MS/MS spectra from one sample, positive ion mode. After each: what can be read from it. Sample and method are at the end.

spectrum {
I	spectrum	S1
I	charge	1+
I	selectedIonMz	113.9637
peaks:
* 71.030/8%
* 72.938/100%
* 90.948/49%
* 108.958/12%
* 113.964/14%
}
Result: Likely iron adduct ion: FeC2H4NO+. Estimated probability 0.97. tR 504 s.

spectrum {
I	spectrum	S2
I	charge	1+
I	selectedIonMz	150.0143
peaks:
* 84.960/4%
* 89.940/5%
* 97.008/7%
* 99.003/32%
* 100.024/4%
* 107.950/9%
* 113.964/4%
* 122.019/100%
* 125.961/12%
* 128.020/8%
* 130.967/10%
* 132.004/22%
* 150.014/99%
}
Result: Losses from the precursor: H2O to 132.004, CO to 122.019. No formula scored well. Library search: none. tR 502 s.

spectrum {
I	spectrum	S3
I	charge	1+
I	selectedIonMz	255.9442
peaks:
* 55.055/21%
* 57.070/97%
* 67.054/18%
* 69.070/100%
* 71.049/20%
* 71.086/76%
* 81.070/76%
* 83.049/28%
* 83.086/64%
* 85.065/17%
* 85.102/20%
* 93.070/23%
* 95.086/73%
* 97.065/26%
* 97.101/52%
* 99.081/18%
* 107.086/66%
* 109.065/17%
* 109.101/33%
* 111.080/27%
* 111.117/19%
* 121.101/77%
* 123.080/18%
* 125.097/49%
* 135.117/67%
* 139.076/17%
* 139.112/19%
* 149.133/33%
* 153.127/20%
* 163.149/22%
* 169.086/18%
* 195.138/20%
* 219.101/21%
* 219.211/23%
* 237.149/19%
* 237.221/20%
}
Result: Likely inorganic or metal-containing ion. A better scan would help confirm this. Estimated probability 0.78. tR 511 s.

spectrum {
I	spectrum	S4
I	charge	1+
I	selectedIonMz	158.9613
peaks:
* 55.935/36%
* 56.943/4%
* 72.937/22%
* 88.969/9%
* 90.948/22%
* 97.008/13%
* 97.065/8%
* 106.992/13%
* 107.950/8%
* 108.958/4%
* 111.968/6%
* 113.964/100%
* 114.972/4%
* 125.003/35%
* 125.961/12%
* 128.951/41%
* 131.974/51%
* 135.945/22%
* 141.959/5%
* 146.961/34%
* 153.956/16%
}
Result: Likely inorganic or metal-containing ion. Estimated probability 0.80. tR 509 s.

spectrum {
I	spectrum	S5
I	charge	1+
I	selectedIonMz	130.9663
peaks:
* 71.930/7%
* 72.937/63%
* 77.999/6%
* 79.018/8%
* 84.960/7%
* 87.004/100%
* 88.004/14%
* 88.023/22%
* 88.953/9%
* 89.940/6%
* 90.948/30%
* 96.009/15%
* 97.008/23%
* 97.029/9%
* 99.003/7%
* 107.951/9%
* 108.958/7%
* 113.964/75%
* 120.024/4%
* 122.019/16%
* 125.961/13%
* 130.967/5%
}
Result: Likely iron adduct ion: FeC2H5NO2+. Estimated probability 0.97. tR 506 s.

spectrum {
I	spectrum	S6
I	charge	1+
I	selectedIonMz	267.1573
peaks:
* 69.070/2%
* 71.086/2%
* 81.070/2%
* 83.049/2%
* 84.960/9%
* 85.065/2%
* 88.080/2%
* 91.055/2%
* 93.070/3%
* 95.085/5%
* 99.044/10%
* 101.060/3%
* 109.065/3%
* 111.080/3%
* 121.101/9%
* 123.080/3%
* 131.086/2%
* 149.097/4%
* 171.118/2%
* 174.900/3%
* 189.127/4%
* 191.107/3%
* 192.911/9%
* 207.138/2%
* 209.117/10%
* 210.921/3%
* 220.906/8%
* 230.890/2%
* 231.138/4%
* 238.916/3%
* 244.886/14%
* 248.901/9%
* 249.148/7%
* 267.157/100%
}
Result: Losses from the precursor: H2O to 249.148. By mass alone: 101.060 C5H9O2+, 95.085 C7H11+, 93.070 C7H9+, 81.070 C6H9+, 71.086 C5H11+. No formula scored well. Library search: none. tR 506 s.

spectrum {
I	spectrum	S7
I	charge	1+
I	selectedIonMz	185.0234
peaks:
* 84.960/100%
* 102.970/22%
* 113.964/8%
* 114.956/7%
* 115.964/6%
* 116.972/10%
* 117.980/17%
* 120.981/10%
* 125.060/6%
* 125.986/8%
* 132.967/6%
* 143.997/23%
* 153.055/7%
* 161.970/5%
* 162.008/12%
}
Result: Likely inorganic or metal-containing ion. Estimated probability 0.80. tR 510 s.

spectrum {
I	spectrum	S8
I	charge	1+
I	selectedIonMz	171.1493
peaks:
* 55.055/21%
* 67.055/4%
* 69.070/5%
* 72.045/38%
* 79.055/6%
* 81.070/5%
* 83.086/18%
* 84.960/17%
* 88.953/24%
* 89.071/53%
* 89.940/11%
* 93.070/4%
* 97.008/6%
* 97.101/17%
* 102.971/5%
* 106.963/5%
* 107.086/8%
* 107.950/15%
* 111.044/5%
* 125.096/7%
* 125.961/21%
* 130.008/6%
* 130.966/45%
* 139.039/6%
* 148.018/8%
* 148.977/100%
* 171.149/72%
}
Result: Tentative composition C9H19N2O+. Some main peaks are unassigned, so the spectrum may be mixed. tR 502 s.

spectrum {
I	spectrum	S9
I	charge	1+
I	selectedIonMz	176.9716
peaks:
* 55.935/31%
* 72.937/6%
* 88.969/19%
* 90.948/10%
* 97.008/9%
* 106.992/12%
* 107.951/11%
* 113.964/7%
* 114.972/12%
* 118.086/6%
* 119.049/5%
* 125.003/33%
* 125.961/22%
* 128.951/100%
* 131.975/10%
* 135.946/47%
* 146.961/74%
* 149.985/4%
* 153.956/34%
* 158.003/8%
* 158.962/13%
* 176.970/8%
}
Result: Likely inorganic or metal-containing ion. Estimated probability 0.80. tR 502 s.

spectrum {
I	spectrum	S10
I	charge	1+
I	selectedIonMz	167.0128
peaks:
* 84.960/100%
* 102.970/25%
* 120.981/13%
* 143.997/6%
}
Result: Likely inorganic or metal-containing ion. Estimated probability 0.80. tR 507 s.

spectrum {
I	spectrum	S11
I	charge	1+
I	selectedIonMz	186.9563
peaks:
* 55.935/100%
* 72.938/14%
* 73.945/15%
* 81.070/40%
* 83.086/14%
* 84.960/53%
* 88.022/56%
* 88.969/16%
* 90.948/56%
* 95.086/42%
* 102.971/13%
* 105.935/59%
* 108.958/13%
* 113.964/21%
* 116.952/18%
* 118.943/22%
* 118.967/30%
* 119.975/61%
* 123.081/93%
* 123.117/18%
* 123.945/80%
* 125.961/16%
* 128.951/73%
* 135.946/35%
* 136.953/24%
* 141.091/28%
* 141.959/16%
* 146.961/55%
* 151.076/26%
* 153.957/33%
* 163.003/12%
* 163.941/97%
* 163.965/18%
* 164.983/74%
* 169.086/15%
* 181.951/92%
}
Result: Likely inorganic or metal-containing ion. Estimated probability 0.80. tR 510 s.

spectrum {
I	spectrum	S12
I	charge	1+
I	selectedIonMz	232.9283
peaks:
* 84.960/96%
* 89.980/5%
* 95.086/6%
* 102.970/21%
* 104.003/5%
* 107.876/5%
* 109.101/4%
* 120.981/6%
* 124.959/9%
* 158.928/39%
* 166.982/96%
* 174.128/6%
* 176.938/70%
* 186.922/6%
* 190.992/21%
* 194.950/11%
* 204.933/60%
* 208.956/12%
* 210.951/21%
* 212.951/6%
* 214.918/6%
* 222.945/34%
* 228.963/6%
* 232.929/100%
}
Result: Likely inorganic or metal-containing ion. Estimated probability 0.80. tR 510 s.

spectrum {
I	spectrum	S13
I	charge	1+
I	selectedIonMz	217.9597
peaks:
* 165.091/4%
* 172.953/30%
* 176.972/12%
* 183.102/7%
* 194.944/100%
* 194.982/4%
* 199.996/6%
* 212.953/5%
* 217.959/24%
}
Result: Likely inorganic or metal-containing ion. Estimated probability 0.80. tR 508 s.

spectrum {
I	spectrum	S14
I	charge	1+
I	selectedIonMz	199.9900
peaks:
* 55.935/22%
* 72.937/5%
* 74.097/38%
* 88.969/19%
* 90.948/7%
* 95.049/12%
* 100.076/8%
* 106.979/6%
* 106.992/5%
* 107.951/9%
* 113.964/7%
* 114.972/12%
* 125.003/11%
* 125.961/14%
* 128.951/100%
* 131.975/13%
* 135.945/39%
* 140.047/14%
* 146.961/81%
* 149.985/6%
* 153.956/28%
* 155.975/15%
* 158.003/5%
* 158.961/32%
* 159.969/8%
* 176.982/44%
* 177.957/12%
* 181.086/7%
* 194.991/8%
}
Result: Likely inorganic or metal-containing ion. Estimated probability 0.80. tR 509 s.

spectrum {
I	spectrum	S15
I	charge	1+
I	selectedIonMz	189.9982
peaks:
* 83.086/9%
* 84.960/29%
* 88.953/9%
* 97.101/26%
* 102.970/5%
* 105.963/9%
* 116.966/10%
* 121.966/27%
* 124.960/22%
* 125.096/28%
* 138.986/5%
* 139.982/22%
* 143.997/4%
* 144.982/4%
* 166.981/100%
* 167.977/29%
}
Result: Likely inorganic or metal-containing ion. Estimated probability 0.80. tR 504 s.

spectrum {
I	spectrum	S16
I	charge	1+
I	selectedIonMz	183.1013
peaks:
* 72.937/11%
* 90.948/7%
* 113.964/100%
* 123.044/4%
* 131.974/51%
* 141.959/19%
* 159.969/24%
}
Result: Likely inorganic or metal-containing ion. Estimated probability 0.80. tR 505 s.

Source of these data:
Organism or sample type: Homo sapiens
Acquired on: Q Exactive
Preparation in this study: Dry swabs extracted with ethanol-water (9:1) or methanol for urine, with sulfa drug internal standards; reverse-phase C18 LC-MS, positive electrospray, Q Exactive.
Clinical group: healthy
Extract: ethanol-water (9:1)
Method: C18 positive ESI, Q Exactive
Material: vagina
Dataset: Amerindians UrbanizationGradient
Keywords: feces, urine, skin, urban
MassIVE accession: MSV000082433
